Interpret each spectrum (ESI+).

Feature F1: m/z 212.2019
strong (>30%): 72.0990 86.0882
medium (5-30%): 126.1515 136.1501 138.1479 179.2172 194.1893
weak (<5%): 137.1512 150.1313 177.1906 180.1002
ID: Ion formula probably C13H26NO+. A better scan would help confirm this. Much of the strong signal is not assigned to this ion. Observed at 27.3 min.

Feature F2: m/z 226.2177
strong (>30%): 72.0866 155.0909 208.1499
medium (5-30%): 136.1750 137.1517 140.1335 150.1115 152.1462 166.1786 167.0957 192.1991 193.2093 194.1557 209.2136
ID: Ion formula probably C14H28NO+. A better scan would help confirm this. Much of the strong signal is not assigned to this ion. Observed at 27.3 min.

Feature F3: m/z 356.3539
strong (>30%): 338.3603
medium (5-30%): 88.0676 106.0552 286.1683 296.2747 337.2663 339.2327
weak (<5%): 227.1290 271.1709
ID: Ion formula C22H46NO2+; adduct and structure open. Much of the strong signal is not assigned to this ion. Observed at 27.3 min.

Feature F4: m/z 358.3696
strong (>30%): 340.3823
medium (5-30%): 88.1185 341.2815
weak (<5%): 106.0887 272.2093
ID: Ion formula probably C22H48NO2+. Much of the strong signal is not assigned to this ion. Observed at 27.2 min.

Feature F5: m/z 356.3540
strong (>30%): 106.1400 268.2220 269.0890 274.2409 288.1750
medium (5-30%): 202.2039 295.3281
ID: Ion formula C22H46NO2+; adduct and structure open. Much of the strong signal is not assigned to this ion. Observed at 27.4 min.

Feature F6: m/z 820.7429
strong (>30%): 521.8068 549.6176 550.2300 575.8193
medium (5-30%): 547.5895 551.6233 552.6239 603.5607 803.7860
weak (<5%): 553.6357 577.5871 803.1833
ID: Ion formula probably C51H98NO6+. Much of the strong signal is not assigned to this ion. Observed at 27.3 min.

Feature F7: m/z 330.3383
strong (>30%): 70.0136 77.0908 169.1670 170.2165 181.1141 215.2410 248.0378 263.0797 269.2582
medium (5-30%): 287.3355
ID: C20H44NO2+; most likely C20H40O2 as [M+NH4]+. No structure assigned. Much of the strong signal is not assigned to this ion. Observed at 27.3 min.

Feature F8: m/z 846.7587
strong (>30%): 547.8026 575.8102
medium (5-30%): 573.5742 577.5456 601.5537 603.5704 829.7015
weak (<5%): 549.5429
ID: Ion formula C53H100NO6+; adduct and structure open. A better scan would help confirm this. Much of the strong signal is not assigned to this ion. Observed at 27.3 min.

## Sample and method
Species: Homo sapiens
Acquired on: LTQ Orbitrap Velos
Preparation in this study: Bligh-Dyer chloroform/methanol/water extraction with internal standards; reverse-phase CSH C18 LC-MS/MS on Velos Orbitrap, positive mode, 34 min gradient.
Material: cells
Strain: HEK293T
Time: 48 h
Treatment: viral protein E plasmid
Title: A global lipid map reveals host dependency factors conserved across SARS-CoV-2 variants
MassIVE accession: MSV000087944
